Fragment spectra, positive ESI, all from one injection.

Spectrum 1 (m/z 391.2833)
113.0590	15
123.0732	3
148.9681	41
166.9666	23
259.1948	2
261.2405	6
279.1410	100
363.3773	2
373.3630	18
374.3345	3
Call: Best ion formula, uncertain: C24H39O4+. Much of the strong signal is not assigned to this ion. RT 1259 s.

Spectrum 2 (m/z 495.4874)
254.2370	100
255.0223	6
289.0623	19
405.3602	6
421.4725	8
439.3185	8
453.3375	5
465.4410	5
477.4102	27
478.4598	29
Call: Best ion formula, uncertain: C31H63N2O2+. This scan alone may not settle the call. RT 1265 s.

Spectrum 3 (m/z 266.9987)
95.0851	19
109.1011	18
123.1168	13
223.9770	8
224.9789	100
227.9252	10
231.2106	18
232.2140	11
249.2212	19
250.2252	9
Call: No confident match or formula. RT 1266 s.

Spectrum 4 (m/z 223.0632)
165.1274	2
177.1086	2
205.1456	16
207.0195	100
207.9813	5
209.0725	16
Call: Reads as siloxane background ion. This scan alone may not settle the call. RT 1269 s.

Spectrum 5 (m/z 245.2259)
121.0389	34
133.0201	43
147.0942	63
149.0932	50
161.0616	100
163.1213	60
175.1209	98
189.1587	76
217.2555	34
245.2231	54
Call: No confident match or formula. RT 1270 s.

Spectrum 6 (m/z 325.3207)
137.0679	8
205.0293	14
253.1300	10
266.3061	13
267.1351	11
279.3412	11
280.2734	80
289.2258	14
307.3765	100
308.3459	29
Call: The ion is C20H41N2O+. This scan alone may not settle the call. RT 1271 s.

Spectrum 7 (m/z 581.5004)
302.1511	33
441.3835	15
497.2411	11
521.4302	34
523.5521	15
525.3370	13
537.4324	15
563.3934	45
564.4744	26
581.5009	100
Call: Best ion formula, uncertain: C36H66N2NaO2+. This ion alone may not settle the call. RT 1276 s.

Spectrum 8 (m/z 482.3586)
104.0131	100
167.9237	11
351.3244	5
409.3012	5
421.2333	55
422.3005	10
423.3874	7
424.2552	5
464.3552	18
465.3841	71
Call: Best ion formula, uncertain: C24H53NO6P+. This scan alone may not settle the call. RT 1280 s.

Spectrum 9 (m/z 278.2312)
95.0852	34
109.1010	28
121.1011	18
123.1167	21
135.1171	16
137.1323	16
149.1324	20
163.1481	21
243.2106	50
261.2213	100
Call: No confident match or formula. RT 1282 s.

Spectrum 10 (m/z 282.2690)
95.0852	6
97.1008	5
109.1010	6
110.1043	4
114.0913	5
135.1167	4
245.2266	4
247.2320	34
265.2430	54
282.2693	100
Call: Losses from the precursor: NH3 to 265.2430, H2O + NH3 to 247.2320. RT 1284 s.

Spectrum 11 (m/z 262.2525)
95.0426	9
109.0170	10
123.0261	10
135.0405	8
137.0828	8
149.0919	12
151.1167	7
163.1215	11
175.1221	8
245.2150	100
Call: Best ion formula, uncertain: C18H32N+. RT 1289 s.

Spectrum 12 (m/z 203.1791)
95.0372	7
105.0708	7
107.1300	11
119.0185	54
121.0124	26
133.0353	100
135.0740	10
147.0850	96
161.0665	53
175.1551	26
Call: The ion is C15H23+. This scan alone may not settle the call. Much of the strong signal is not assigned to this ion. RT 1293 s.

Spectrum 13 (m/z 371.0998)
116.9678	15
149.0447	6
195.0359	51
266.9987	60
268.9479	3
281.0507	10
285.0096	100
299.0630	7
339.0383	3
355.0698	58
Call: Reads as siloxane background ion. RT 1299 s.

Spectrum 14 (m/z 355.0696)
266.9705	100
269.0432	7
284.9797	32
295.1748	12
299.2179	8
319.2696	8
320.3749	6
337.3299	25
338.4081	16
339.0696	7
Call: Reads as siloxane background ion. This scan alone may not settle the call. RT 1301 s.

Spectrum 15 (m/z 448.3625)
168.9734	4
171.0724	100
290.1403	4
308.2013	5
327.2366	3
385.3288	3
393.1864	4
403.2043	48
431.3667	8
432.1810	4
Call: Best ion formula, uncertain: C24H50NO6+. This scan alone may not settle the call. Much of the strong signal is not assigned to this ion. RT 1308 s.

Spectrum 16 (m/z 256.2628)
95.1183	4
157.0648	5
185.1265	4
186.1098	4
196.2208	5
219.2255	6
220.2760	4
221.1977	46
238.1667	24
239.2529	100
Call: Best ion formula, uncertain: C16H34NO+. This scan alone may not settle the call. Much of the strong signal is not assigned to this ion. RT 1310 s.

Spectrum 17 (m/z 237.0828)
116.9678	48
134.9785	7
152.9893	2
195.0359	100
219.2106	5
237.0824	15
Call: Reads as calcium adduct ion (CaC8H21O3S+). RT 1310 s.

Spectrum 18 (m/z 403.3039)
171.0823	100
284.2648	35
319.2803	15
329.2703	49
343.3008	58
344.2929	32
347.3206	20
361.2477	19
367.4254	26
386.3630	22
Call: Best ion formula, uncertain: C22H43O6+. This scan alone may not settle the call. Much of the strong signal is not assigned to this ion. RT 1312 s.

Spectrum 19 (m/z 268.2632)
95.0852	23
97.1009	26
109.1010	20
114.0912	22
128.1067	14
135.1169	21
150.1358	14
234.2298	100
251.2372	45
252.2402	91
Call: The ion is C17H34NO+. This scan alone may not settle the call. RT 1316 s.
Fragment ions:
m/z 95.0852 C7H11+
m/z 97.1009 C7H13+
m/z 109.1010 C8H13+
m/z 114.0912 C6H12NO+
m/z 128.1067 C7H14NO+
m/z 135.1169 C10H15+
m/z 251.2372 C17H31O+ (NH3 lost)

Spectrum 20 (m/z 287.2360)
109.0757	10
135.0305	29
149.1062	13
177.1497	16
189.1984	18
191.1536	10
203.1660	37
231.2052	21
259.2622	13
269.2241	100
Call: The ion is C20H31O+. This scan alone may not settle the call. Much of the strong signal is not assigned to this ion. RT 1321 s.

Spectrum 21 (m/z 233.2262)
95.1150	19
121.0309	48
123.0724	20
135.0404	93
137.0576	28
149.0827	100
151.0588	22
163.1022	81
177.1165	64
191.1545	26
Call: The ion is C17H29+. This scan alone may not settle the call. Much of the strong signal is not assigned to this ion. RT 1326 s.

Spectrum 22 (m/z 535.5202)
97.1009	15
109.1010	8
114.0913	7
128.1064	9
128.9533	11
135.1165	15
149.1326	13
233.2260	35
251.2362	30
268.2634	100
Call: Best ion formula, uncertain: C34H67N2O2+. RT 1326 s.
Fragment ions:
m/z 97.1009 C7H13+
m/z 109.1010 C8H13+
m/z 114.0913 C6H12NO+
m/z 128.1064 C7H14NO+
m/z 135.1165 C10H15+
m/z 149.1326 C11H17+
m/z 233.2260 C17H29+
m/z 251.2362 C17H31O+
m/z 268.2634 C17H34NO+

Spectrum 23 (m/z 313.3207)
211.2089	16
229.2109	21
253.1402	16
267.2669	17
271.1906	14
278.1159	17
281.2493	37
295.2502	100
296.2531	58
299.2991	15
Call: Best ion formula, uncertain: C19H41N2O+. Much of the strong signal is not assigned to this ion. RT 1330 s.

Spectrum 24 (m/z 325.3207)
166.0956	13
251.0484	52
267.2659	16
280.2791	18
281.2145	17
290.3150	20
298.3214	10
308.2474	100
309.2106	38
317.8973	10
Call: Best ion formula, uncertain: C20H41N2O+. This scan alone may not settle the call. Much of the strong signal is not assigned to this ion. RT 1340 s.

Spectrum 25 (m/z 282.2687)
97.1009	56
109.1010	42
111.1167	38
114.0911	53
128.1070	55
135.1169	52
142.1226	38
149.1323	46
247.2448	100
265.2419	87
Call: Losses from the precursor: NH3 to 265.2419. RT 1346 s.

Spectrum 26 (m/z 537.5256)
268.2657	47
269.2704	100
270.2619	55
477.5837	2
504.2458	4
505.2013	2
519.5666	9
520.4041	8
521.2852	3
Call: Best ion formula, uncertain: C34H67N2O2+. The selected precursor is its M+2 isotope peak. RT 1348 s.

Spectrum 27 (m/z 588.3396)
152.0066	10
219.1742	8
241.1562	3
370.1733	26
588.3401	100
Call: [M+Na]+ of C33H47N3O5, probably CC(C)(C)c1cc(Cn2c(=O)[nH]c(=O)n(Cc3cc(C(C)(C)C)c(O)c(C(C)(C)C)c3)c2=O)cc(C(C)(C)C)c1O. Class: Benzene and substituted derivatives. RT 1355 s.
Fragment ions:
m/z 152.0066 C3H3N3NaO3+
m/z 219.1742 C15H23O+ (*Cc1cc(C(C)(C)C)c(O)c(C(C)(C)C)c1)
m/z 241.1562 C15H22NaO+
m/z 370.1733 C18H25N3NaO4+
m/z 588.3401 C33H47N3NaO5+ precursor
Candidates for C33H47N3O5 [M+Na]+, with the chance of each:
CC(C)(C)c1cc(Cn2c(=O)[nH]c(=O)n(Cc3cc(C(C)(C)C)c(O)c(C(C)(C)C)c3)c2=O)cc(C(C)(C)C)c1O: 0.75
something else: 0.25

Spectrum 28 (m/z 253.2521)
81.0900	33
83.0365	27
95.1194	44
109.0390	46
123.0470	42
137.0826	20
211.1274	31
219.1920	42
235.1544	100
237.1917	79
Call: The ion is C17H33O+. This scan alone may not settle the call. Much of the strong signal is not assigned to this ion. RT 1356 s.

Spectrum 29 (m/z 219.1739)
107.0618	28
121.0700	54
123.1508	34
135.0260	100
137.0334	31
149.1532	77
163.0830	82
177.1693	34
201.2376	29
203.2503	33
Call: Best ion formula, uncertain: C15H23O+. This scan alone may not settle the call. Much of the strong signal is not assigned to this ion. RT 1358 s.

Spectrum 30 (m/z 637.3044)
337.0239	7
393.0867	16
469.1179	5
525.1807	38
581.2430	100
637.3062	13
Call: Best ion formula, uncertain: C33H51O8P2+. This ion alone may not settle the call. RT 1359 s.
Fragment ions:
m/z 337.0239 C11H15O8P2+
m/z 393.0867 C15H23O8P2+
m/z 469.1179 C21H27O8P2+
m/z 525.1807 C25H35O8P2+
m/z 581.2430 C29H43O8P2+ (C4H8 lost)
m/z 637.3062 C33H51O8P2+ precursor

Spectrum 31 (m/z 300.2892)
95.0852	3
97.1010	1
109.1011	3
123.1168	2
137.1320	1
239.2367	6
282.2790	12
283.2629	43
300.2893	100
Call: Likely Palmitoylethanolamide, CCCCCCCCCCCCCCCC(=O)NCCO or a close isomer (C18H37NO2, [M+H]+). Class: Organonitrogen compounds. RT 1360 s.
Fragment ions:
m/z 95.0852 C7H11+
m/z 109.1011 C8H13+
m/z 123.1168 C9H15+
m/z 239.2367 C16H31O+ (C2H7NO lost)
m/z 282.2790 C18H36NO+ (H2O lost)
m/z 283.2629 C18H35O2+ (NH3 lost)
m/z 300.2893 C18H38NO2+ precursor
Candidates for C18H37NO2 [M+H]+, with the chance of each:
Palmitoylethanolamide, CCCCCCCCCCCCCCCC(=O)NCCO: 0.74
2-aminoethyl hexadecanoate, CCCCCCCCCCCCCCCC(=O)OCCN: 0.04
something else: 0.22

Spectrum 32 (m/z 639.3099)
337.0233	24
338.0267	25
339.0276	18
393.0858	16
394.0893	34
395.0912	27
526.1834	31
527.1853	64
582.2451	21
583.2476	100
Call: Losses from the precursor: C4H8 to 583.2476. RT 1362 s.

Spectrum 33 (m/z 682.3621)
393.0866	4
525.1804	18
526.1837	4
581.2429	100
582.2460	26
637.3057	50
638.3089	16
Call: Losses from the precursor: C2H7N to 637.3057. Formula candidates: C31H56NO15+ (score 0.26, explains 69%). RT 1364 s.

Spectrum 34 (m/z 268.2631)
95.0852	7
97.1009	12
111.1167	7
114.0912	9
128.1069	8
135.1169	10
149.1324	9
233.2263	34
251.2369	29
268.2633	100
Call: Tentatively the lipid FA 17:1 amide (C17H33NO, [M+H]+). RT 1384 s.
Fragment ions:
m/z 95.0852 C7H11+
m/z 97.1009 C7H13+
m/z 111.1167 C8H15+
m/z 114.0912 C6H12NO+
m/z 128.1069 C7H14NO+
m/z 135.1169 C10H15+
m/z 233.2263 C17H29+ (H2O + NH3 lost)
m/z 251.2369 C17H31O+ (NH3 lost)
m/z 268.2633 C17H34NO+ precursor

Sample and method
Species: Homo sapiens
MS platform: LTQ Orbitrap Velos
Treatment: MERS-CoV delta35 mutant infection
Time: 18 hours
Material: Calu-3 2B4 cells
Method: lipidomics, positive mode
Study: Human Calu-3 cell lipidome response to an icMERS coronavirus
